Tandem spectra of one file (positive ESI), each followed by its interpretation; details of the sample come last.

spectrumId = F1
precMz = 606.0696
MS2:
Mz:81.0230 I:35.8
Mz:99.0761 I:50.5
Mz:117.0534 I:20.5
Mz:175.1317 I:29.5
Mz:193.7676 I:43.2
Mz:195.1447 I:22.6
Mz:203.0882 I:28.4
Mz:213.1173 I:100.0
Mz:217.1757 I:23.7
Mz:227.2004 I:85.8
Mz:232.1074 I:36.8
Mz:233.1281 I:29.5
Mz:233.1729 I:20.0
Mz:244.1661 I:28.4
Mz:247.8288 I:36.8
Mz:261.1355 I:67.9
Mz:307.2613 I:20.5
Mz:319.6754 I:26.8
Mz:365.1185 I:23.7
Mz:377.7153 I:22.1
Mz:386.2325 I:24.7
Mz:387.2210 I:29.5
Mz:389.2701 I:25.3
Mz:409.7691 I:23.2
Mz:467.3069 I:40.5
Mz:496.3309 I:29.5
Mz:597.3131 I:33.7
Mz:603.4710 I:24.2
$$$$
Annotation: By mass alone: 117.0534 C5H9O3+. RT 6.9 min.

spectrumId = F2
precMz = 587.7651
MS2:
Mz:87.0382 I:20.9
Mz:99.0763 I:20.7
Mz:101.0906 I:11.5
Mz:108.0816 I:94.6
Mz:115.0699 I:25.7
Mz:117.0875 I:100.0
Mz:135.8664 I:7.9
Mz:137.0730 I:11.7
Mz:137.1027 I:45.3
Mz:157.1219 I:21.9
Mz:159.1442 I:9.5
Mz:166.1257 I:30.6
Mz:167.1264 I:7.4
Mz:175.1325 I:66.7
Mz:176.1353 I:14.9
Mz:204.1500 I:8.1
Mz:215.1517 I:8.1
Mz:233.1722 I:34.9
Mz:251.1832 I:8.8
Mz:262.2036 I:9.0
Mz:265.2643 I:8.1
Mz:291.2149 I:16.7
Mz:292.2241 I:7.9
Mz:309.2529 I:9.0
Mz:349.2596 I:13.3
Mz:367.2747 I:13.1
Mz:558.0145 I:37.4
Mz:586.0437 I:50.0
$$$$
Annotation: By mass alone: 108.0816 C7H10N+. RT 6.9 min.

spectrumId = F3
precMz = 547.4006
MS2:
Mz:113.1283 I:4.3
Mz:114.1345 I:2.9
Mz:137.0174 I:4.3
Mz:163.0743 I:3.2
Mz:164.9952 I:2.8
Mz:193.0117 I:39.0 annotation:C9H5O5+
Mz:194.0153 I:3.6
Mz:207.0166 I:2.8
Mz:232.0681 I:4.7
Mz:234.1496 I:2.9
Mz:266.9858 I:2.8
Mz:273.0193 I:2.7
Mz:296.3351 I:5.5
Mz:305.1388 I:100.0 annotation:C17H21O5+
Mz:306.1414 I:19.5
Mz:323.1505 I:30.9 annotation:C17H23O6+
Mz:324.1500 I:7.7
Mz:326.0765 I:2.8
Mz:337.1089 I:8.5
Mz:347.1700 I:3.8
Mz:354.1728 I:2.8
Mz:357.0207 I:3.5
Mz:478.8670 I:4.2
Mz:494.0045 I:2.8
Mz:498.9560 I:2.9
Mz:530.4579 I:3.4
Mz:545.2932 I:3.4
Mz:547.4045 I:2.8
$$$$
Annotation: Ion C33H55O6+, likely [M+H]+ of C33H54O6; structure open. A better scan would help confirm this. Estimated probability 0.88. RT 7.2 min.
Candidates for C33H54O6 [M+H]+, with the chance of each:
Tris(2-ethylhexyl)trimellitate, CCCCC(CC)COC(=O)c1ccc(C(=O)OCC(CC)CCCC)c(C(=O)OCC(CC)CCCC)c1, p=0.35
trioctyl benzene-1,2,4-tricarboxylate, CCCCCCCCOC(=O)c1ccc(C(=O)OCCCCCCCC)c(C(=O)OCCCCCCCC)c1, p=0.17
CCCCCC(C)COC(=O)c1ccc(C(=O)OCCC(C)CCCC)c(C(=O)OCCCCC(C)CC)c1, p=0.05
tris(2-methylheptyl) benzene-1,2,4-tricarboxylate, CCCCCC(C)COC(=O)c1ccc(C(=O)OCC(C)CCCCC)c(C(=O)OCC(C)CCCCC)c1, p=0.04
trioctan-2-yl benzene-1,2,4-tricarboxylate, CCCCCCC(C)OC(=O)c1ccc(C(=O)OC(C)CCCCCC)c(C(=O)OC(C)CCCCCC)c1, p=0.03
not listed, p=0.36

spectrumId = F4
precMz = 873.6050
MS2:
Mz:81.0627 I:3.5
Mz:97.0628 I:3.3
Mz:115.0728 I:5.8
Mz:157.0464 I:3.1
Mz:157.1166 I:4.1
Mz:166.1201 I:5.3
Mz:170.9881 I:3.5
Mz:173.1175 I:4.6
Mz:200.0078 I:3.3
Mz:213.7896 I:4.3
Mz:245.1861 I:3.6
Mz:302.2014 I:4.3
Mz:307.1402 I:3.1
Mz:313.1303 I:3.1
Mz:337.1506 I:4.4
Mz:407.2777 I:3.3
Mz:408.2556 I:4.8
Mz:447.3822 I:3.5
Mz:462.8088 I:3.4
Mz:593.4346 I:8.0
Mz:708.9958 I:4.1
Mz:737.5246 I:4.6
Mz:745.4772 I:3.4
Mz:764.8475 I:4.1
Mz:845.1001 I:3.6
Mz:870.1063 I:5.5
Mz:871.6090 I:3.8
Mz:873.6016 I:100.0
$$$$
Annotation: Tentative composition C50H86N2O8P+. Another ion of the same compound would help confirm this. RT 6.6 min.

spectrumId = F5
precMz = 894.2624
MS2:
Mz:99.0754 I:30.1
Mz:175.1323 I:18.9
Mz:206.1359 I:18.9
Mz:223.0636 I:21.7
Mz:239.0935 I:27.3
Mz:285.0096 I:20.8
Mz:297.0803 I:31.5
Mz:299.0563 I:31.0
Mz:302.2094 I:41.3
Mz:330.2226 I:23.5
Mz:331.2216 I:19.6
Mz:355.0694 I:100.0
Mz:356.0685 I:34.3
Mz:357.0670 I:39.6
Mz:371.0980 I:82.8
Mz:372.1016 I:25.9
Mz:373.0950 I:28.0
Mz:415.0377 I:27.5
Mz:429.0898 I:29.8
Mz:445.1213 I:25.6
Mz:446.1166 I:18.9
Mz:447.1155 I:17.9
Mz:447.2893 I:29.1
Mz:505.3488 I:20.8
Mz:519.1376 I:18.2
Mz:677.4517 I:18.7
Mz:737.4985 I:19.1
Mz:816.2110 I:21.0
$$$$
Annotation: Likely siloxane background ion. A better scan would help confirm this. Estimated probability 0.92. RT 6.8 min.

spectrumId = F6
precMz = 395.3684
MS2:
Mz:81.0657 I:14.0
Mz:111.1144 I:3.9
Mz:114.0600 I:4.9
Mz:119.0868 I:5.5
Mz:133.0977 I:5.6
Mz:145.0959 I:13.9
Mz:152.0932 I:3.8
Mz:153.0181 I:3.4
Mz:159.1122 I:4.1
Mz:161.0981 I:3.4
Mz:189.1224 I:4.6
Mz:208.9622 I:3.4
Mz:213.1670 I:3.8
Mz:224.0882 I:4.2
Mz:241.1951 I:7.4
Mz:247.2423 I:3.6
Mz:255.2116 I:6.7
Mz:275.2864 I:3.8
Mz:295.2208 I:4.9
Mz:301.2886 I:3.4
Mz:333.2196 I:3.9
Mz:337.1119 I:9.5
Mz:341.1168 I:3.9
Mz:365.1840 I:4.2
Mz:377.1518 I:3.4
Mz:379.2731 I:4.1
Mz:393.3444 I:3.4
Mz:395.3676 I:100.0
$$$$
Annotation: Tentative composition C29H47+. A better scan would help confirm this. RT 6.7 min.

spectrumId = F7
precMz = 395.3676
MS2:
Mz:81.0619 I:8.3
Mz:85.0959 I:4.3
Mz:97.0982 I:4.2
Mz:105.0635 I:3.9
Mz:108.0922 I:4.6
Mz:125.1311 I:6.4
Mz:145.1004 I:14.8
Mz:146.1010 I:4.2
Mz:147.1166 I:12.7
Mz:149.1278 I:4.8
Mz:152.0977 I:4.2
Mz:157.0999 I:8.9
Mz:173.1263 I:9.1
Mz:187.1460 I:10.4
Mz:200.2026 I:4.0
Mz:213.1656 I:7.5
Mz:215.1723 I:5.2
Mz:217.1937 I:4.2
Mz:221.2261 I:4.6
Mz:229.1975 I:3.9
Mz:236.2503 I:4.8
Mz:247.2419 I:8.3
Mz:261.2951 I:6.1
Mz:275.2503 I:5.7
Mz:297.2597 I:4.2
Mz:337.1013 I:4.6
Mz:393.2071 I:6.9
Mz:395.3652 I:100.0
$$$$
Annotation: Tentative composition C29H47+. A better scan would help confirm this. RT 6.7 min.

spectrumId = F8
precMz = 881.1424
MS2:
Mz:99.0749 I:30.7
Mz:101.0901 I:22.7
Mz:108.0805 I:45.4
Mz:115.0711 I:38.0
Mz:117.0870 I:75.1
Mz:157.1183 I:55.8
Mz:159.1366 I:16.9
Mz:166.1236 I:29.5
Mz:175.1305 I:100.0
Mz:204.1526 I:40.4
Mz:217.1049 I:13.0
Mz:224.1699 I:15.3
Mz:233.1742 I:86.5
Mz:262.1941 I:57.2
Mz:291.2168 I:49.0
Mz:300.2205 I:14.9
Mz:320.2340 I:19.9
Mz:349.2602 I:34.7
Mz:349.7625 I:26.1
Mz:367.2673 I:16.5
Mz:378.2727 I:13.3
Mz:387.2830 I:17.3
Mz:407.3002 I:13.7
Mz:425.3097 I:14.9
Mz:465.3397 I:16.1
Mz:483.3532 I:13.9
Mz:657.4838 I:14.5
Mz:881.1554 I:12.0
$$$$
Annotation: By mass alone: 166.1236 C10H16NO+, 108.0805 C7H10N+. RT 6.8 min.

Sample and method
Organism or sample type: Homo sapiens
Acquired on: maXis
Study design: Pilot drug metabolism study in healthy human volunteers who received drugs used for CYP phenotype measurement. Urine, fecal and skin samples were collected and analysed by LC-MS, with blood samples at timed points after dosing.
Material: skin
Clinical group: healthy
Data set: DrugMetabolism
Repository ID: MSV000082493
